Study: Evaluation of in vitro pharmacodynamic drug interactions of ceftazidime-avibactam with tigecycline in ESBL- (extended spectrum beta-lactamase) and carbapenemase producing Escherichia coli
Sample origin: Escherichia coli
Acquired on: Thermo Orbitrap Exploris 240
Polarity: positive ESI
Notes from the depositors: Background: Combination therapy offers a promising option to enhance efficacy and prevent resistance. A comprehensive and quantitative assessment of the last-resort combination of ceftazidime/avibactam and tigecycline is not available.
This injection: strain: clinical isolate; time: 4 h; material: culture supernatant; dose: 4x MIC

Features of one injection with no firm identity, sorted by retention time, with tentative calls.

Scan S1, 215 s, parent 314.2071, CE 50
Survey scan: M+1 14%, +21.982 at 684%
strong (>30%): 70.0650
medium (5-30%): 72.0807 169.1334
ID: Tentatively Pro-Val-Val, CC(C)C(NC(=O)C(NC(=O)C1CCCN1)C(C)C)C(=O)O or a related isomer (C15H27N3O4, [M+H]+). (p = 0.67).
Candidates for C15H27N3O4 [M+H]+, with the chance of each: Pro-Val-Val, CC(C)C(NC(=O)C(NC(=O)C1CCCN1)C(C)C)C(=O)O: 67%; something else: 33%
Fragment ions: 70.0650: C4H8N+; 72.0807: C4H10N+; 169.1334: C9H17N2O+

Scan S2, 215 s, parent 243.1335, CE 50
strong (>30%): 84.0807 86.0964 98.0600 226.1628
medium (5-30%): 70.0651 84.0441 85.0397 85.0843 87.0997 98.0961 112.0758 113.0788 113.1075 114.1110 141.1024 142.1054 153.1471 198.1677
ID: C11H19N2O4+; most likely C11H18N2O4 as [M+H]+. No structure assigned. Likely class: Carboxylic acids and derivatives. (p = 0.73) The spectrum may be mixed.
Fragment ions: 70.0651: C4H8N+; 84.0441: C4H6NO+; 84.0807: C5H10N+; 85.0397: C3H5N2O+; 86.0964: C5H12N+; 98.0600: C5H8NO+; 98.0961: C6H12N+; 112.0758: C6H10NO+; 113.1075: C6H13N2+; 141.1024: C7H13N2O+

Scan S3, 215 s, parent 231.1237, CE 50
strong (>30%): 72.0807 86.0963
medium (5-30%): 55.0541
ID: Tentative composition C12H15N4O+. Possibly formed in the source. (p = 0.70) The spectrum may be mixed.
Fragment ions: 55.0541: C4H7+; 72.0807: C4H10N+

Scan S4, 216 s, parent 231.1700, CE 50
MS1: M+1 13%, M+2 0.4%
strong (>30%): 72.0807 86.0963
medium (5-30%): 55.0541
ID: Tentatively ValylIsoleucine, CCC(C)C(NC(=O)C(N)C(C)C)C(=O)O or a related isomer (C11H22N2O3, [M+H]+). Likely class: Carboxylic acids and derivatives. (p = 0.55).
Fragment ions: 55.0541: C4H7+; 72.0807: C4H10N+; 86.0963: C5H12N+

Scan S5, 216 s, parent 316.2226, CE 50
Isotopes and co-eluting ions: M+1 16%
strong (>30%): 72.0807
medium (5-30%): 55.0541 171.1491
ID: [M+H]+ of C15H29N3O4; probably CC(C)C(N)C(=O)NC(C(=O)NC(C(=O)O)C(C)C)C(C)C or a near isomer. Likely class: Polypeptides. (p = 0.77).
Candidates for C15H29N3O4 [M+H]+, with the chance of each: CC(C)C(N)C(=O)NC(C(=O)NC(C(=O)O)C(C)C)C(C)C: 77%; something else: 23%
Fragment ions: 55.0541: C4H7+; 72.0807: C4H10N+; 171.1491: C9H19N2O+

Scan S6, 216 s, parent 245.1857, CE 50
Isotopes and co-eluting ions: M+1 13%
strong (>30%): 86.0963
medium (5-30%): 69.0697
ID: Tentatively H-Leu-Ile-OH, CCC(C)C(NC(=O)C(N)CC(C)C)C(=O)O or a related isomer (C12H24N2O3, [M+H]+). Likely class: Carboxylic acids and derivatives. (p = 0.57).
Fragment ions: 69.0697: C5H9+; 86.0963: C5H12N+

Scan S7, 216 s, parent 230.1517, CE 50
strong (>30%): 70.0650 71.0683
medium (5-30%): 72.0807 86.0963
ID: By mass alone: 86.0963 C5H12N+, 72.0807 C4H10N+, 70.0650 C4H8N+. No confident formula. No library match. The spectrum may be mixed.

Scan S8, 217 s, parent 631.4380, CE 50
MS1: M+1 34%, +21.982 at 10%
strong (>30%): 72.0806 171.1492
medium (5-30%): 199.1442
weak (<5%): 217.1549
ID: Tentative composition C30H59N6O8+. Likely class: Polypeptides. (p = 0.88).
Candidates for C15H29N3O4 [2M+H]+, with the chance of each: CC(C)C(N)C(=O)NC(C(=O)NC(C(=O)O)C(C)C)C(C)C: 30%; something else: 70%
Fragment ions: 72.0806: C4H10N+; 171.1492: C9H19N2O+; 199.1442: C10H19N2O2+; 217.1549: C10H21N2O3+

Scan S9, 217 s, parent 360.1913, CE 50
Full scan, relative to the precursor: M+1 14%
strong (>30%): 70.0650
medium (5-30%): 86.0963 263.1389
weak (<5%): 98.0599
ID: [M+H]+ of C19H25N3O4; probably Pro-Pro-Phe, O=C(O)C(Cc1ccccc1)NC(=O)C1CCCN1C(=O)C1CCCN1 or a near isomer. Likely class: Polypeptides. (p = 0.73).
Candidates for C19H25N3O4 [M+H]+, with the chance of each: Pro-Pro-Phe, O=C(O)C(Cc1ccccc1)NC(=O)C1CCCN1C(=O)C1CCCN1: 73%; something else: 27%
Fragment ions: 70.0650: C4H8N+; 86.0963: C5H12N+; 98.0599: C5H8NO+; 263.1389: C14H19N2O3+ loss of C5H7NO

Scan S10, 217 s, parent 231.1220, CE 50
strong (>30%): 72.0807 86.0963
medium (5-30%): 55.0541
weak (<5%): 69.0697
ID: By mass alone: 86.0963 C5H12N+, 72.0807 C4H10N+, 55.0541 C4H7+. No confident formula. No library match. The spectrum may be mixed.

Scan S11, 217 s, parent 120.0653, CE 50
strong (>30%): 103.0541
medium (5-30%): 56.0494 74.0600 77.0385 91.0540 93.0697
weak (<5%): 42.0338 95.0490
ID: The ion is C4H10NO3+. The spectrum may be mixed.

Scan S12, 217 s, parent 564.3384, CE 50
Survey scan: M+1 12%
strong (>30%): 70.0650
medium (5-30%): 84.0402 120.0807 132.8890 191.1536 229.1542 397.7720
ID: By mass alone: 120.0807 C8H10N+, 70.0650 C4H8N+. No confident formula. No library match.

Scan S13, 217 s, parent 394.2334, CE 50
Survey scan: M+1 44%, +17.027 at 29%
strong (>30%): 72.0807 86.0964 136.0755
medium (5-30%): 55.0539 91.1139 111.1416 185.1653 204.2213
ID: Tentatively Leu-Val-Tyr, CC(C)CC(N)C(=O)NC(C(=O)NC(Cc1ccc(O)cc1)C(=O)O)C(C)C or a related isomer (C20H31N3O5, [M+H]+). Likely class: Polypeptides. (p = 0.52).
Candidates for C20H31N3O5 [M+H]+, with the chance of each: Leu-Val-Tyr, CC(C)CC(N)C(=O)NC(C(=O)NC(Cc1ccc(O)cc1)C(=O)O)C(C)C: 41%; Ile-Val-Tyr, CCC(C)C(N)C(=O)NC(C(=O)NC(Cc1ccc(O)cc1)C(=O)O)C(C)C: 12%; something else: 47%
Fragment ions: 55.0539: C4H7+; 72.0807: C4H10N+; 86.0964: C5H12N+; 136.0755: C8H10NO+; 185.1653: C10H21N2O+

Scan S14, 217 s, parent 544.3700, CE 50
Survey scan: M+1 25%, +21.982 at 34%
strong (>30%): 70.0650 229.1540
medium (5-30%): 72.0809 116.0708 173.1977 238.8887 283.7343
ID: By mass alone: 116.0708 C5H10NO2+, 72.0809 C4H10N+, 70.0650 C4H8N+. No confident formula. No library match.

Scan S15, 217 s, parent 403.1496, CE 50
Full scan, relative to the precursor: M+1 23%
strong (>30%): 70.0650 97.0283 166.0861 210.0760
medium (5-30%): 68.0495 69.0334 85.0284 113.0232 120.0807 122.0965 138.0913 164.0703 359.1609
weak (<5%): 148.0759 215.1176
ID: Tentative composition C20H23N2O7+. Likely class: Carboxylic acids and derivatives. (p = 0.74).
Fragment ions: 68.0495: C4H6N+; 69.0334: C4H5O+; 70.0650: C4H8N+; 85.0284: C4H5O2+; 97.0283: C5H5O2+; 113.0232: C5H5O3+; 120.0807: C8H10N+; 122.0965: C8H12N+; 138.0913: C8H12NO+; 148.0759: C9H10NO+; 164.0703: C9H10NO2+; 166.0861: C9H12NO2+; 210.0760: C10H12NO4+; 215.1176: C13H15N2O+; 359.1609: C19H23N2O5+ loss of CO2

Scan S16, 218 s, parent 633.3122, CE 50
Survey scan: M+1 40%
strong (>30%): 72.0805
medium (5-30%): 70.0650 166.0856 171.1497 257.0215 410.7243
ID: By mass alone: 72.0805 C4H10N+, 70.0650 C4H8N+. No confident formula. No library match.

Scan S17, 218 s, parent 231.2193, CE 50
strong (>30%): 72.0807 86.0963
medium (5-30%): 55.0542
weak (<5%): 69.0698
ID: By mass alone: 86.0963 C5H12N+, 72.0807 C4H10N+. No confident formula. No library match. The spectrum may be mixed.

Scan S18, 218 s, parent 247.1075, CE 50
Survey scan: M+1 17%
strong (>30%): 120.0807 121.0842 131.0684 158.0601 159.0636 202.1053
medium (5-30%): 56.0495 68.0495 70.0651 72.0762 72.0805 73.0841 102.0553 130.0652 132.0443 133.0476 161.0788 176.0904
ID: C13H15N2O3+; most likely C13H14N2O3 as [M+H]+. No structure assigned. Some main peaks are unassigned, so the spectrum may be mixed.

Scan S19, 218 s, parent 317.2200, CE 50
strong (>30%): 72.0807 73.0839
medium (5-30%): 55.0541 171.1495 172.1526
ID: By mass alone: 171.1495 C9H19N2O+, 72.0807 C4H10N+, 55.0541 C4H7+. No confident formula. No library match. The spectrum may be mixed.

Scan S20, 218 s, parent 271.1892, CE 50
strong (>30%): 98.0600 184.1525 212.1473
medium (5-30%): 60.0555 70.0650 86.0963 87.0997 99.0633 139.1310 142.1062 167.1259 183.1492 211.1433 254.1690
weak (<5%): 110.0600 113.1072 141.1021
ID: By mass alone: 86.0963 C5H12N+, 70.0650 C4H8N+. No confident formula. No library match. The spectrum may be mixed.

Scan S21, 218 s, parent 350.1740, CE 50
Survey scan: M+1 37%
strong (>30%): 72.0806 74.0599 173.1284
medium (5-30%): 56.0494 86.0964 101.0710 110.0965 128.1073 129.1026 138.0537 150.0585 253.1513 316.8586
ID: By mass alone: 173.1284 C8H17N2O2+, 129.1026 C6H13N2O+, 128.1073 C7H14NO+, 110.0965 C7H12N+, 101.0710 C4H9N2O+, 86.0964 C5H12N+, 74.0599 C3H8NO+, 72.0806 C4H10N+, 56.0494 C3H6N+. No confident formula. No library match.

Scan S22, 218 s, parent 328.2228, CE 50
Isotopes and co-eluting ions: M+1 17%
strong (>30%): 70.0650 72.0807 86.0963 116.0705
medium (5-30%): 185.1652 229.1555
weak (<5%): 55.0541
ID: Tentatively Leu-Val-Pro, CC(C)CC(N)C(=O)NC(C(=O)N1CCCC1C(=O)O)C(C)C or a related isomer (C16H29N3O4, [M+H]+). Likely class: Carboxylic acids and derivatives. (p = 0.52).
Candidates for C16H29N3O4 [M+H]+, with the chance of each: Ile-Val-Pro, CCC(C)C(N)C(=O)NC(C(=O)N1CCCC1C(=O)O)C(C)C: 14%; Leu-Val-Pro, CC(C)CC(N)C(=O)NC(C(=O)N1CCCC1C(=O)O)C(C)C: 6%; Val-Ile-Pro, CCC(C)C(NC(=O)C(N)C(C)C)C(=O)N1CCCC1C(=O)O: 6%; something else: 74%
Fragment ions: 55.0541: C4H7+; 70.0650: C4H8N+; 72.0807: C4H10N+; 86.0963: C5H12N+; 116.0705: C5H10NO2+; 185.1652: C10H21N2O+; 229.1555: C11H21N2O3+ loss of C5H9NO

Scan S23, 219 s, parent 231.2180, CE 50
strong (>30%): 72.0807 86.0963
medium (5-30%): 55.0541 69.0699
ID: By mass alone: 86.0963 C5H12N+, 72.0807 C4H10N+. Formula candidates: C11H27N4O+, score 0.29. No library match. The spectrum may be mixed.

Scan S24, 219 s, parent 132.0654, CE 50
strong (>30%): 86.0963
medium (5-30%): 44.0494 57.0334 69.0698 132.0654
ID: The ion is C5H10NO3+. Some main peaks are unassigned, so the spectrum may be mixed. The spectrum may be mixed.

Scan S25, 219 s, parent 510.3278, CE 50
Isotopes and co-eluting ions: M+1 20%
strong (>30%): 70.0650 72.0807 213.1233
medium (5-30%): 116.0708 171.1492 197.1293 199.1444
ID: Tentatively CC(C)C(N)C(=O)NC(C(=O)NC(C(=O)N1CCCC1C(=O)N1CCCC1C(=O)O)C(C)C)C(C)C or a related isomer (C25H43N5O6, [M+H]+). Likely class: Polypeptides. (p = 0.53).
Candidates for C25H43N5O6 [M+H]+, with the chance of each: CC(C)C(N)C(=O)NC(C(=O)NC(C(=O)N1CCCC1C(=O)N1CCCC1C(=O)O)C(C)C)C(C)C: 47%; something else: 53%
Fragment ions: 70.0650: C4H8N+; 72.0807: C4H10N+; 116.0708: C5H10NO2+; 171.1492: C9H19N2O+; 197.1293: C10H17N2O2+; 199.1444: C10H19N2O2+; 213.1233: C10H17N2O3+
